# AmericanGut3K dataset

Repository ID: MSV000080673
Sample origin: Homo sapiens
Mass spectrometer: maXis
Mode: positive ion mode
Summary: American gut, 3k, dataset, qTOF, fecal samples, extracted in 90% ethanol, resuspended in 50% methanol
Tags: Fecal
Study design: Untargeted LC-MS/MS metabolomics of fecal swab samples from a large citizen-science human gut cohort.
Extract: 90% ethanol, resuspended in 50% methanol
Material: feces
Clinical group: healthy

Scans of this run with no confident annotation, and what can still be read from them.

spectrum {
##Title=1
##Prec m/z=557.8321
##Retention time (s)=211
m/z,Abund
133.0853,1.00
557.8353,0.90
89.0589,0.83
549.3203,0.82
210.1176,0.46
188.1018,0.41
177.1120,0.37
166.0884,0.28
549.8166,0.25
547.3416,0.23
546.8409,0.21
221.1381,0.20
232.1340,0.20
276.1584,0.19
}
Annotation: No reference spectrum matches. No confident formula. Fragments with one fitting formula: 89.0589 C4H9O2+. Possible markers: 89.0589 (polyethylene glycol unit).

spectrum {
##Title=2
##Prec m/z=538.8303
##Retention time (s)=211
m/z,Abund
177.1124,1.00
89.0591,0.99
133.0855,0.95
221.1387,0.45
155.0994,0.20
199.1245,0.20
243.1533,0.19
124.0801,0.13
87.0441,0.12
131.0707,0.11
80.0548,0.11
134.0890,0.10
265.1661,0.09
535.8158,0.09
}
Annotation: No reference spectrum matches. No confident formula. Fragments with one fitting formula: 131.0707 C6H11O3+, 89.0591 C4H9O2+, 87.0441 C4H7O2+. Possible markers: 89.0591 (polyethylene glycol unit).

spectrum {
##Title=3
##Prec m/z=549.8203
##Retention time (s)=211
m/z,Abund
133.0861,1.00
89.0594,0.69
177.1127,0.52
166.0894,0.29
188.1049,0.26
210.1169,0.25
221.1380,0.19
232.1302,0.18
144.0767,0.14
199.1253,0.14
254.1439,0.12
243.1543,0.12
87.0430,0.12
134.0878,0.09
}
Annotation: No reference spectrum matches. No confident formula. Fragments with one fitting formula: 89.0594 C4H9O2+, 87.0430 C4H7O2+. Possible markers: 89.0594 (polyethylene glycol unit).

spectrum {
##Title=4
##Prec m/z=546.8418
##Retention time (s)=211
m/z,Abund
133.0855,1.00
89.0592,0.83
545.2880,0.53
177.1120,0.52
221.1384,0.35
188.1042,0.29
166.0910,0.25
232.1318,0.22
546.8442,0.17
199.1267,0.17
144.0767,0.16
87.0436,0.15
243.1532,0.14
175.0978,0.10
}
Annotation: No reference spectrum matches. No confident formula. Fragments with one fitting formula: 89.0592 C4H9O2+, 87.0436 C4H7O2+. Possible markers: 89.0592 (polyethylene glycol unit).

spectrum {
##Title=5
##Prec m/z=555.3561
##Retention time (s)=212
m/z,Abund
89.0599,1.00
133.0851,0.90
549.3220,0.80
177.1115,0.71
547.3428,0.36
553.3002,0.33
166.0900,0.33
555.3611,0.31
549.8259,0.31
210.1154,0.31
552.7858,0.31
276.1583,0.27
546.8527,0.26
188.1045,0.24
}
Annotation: Best ion formula, uncertain: C30H51O9+. This scan alone may not settle the call. Much of the strong signal is not assigned to this ion.

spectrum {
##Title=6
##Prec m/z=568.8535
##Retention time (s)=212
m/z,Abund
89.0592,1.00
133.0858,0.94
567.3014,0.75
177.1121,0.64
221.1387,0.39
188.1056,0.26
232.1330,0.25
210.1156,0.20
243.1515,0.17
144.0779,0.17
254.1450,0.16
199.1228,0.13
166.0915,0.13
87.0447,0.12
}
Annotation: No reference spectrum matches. No confident formula. Fragments with one fitting formula: 89.0592 C4H9O2+, 87.0447 C4H7O2+. Possible markers: 89.0592 (polyethylene glycol unit).

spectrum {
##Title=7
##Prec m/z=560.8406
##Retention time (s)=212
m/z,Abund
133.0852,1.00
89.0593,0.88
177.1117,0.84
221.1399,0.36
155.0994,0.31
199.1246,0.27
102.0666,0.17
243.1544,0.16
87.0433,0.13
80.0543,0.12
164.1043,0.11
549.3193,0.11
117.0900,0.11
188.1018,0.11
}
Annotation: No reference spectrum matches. No confident formula. Fragments with one fitting formula: 89.0593 C4H9O2+, 87.0433 C4H7O2+. Possible markers: 89.0593 (polyethylene glycol unit).

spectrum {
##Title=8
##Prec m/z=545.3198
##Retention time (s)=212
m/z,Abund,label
133.0855,1.00,
89.0592,0.70,C4H9O2+
177.1123,0.45,
221.1391,0.22,C10H21O5+
155.1000,0.15,
80.0551,0.14,
103.0365,0.14,
131.0736,0.13,
147.0655,0.13,C6H11O4+
265.1662,0.12,
243.1509,0.11,
164.1048,0.11,
144.0767,0.10,
113.0582,0.09,
}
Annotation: Best ion formula, uncertain: C24H49O13+. This scan alone may not settle the call. (p = 0.80)

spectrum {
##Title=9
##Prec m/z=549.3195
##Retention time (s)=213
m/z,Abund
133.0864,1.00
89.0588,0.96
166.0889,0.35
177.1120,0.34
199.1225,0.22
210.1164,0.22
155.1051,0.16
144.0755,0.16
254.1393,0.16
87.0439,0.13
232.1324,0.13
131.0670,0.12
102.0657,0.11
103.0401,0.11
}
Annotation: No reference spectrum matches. No confident formula. Fragments with one fitting formula: 144.0755 C5H10N3O2+, 102.0657 C3H8N3O+, 89.0588 C4H9O2+, 87.0439 C4H7O2+. Possible markers: 89.0588 (polyethylene glycol unit).

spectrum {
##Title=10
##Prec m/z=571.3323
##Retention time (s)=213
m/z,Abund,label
133.0856,1.00,
89.0594,0.79,C4H9O2+
177.1125,0.56,
210.1170,0.30,
221.1393,0.29,C10H21O5+
232.1290,0.23,
166.0892,0.19,
571.3296,0.16,C26H51O13+ (precursor)
199.1261,0.15,
188.1055,0.15,
254.1430,0.13,
276.1552,0.13,
87.0437,0.11,C4H7O2+
298.1665,0.11,
}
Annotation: Best ion formula, uncertain: C26H51O13+. The call may need more than this one scan. (p = 0.52)

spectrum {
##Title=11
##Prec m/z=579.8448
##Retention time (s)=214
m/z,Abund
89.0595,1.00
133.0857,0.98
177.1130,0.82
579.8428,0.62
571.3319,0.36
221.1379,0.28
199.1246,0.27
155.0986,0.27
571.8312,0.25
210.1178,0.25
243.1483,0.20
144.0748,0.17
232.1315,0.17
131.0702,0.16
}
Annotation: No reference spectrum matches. No confident formula. Fragments with one fitting formula: 131.0702 C6H11O3+, 89.0595 C4H9O2+. Possible markers: 89.0595 (polyethylene glycol unit).

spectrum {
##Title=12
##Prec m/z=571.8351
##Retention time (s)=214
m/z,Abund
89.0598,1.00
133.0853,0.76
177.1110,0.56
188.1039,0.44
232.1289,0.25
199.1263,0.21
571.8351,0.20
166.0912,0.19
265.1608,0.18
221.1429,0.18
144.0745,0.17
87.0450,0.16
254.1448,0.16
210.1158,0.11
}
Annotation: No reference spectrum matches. No confident formula. Fragments with one fitting formula: 89.0598 C4H9O2+. Possible markers: 89.0598 (polyethylene glycol unit).

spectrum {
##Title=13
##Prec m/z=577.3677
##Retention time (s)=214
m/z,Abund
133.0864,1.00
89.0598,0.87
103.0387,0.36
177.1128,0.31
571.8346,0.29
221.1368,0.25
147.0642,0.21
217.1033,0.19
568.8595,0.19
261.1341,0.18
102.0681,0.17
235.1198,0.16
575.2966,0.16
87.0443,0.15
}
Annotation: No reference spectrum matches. Tentative formulas, best first: C28H53N2O10+ (score 0.33, explains 70%). Fragments with one fitting formula: 103.0387 C4H7O3+, 89.0598 C4H9O2+, 87.0443 C4H7O2+. Possible markers: 89.0598 (polyethylene glycol unit).

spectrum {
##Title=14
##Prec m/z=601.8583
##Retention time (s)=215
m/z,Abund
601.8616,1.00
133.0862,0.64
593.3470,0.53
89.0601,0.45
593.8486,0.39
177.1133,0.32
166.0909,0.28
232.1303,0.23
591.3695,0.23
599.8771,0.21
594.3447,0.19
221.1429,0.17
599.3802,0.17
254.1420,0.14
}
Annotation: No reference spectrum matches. No confident formula. Fragments with one fitting formula: 89.0601 C4H9O2+. Possible markers: 89.0601 (polyethylene glycol unit).

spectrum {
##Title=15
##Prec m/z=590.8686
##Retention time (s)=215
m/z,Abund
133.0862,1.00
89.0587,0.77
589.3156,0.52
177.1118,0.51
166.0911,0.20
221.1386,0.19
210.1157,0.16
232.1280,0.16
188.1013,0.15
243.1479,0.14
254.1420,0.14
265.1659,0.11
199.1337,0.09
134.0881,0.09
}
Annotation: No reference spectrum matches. No confident formula. Fragments with one fitting formula: 89.0587 C4H9O2+. Possible markers: 89.0587 (polyethylene glycol unit).
